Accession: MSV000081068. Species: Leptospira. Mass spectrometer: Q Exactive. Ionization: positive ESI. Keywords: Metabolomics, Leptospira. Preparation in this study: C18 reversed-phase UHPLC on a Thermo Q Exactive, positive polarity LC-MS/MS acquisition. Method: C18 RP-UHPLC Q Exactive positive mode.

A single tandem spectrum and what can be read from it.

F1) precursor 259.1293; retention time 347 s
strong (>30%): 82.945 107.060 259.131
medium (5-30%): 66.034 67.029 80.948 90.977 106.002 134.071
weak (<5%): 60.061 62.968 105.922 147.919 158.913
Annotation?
Best ion formula, uncertain: C12H15N6O+. This scan alone may not settle the call. (p = 0.56).
Annotated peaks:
- 259.131 = C12H15N6O+ (precursor)
- 134.071 = C7H8N3+
- 107.060 = C6H7N2+
- 67.029 = C3H3N2+
- 66.034 = C4H4N+
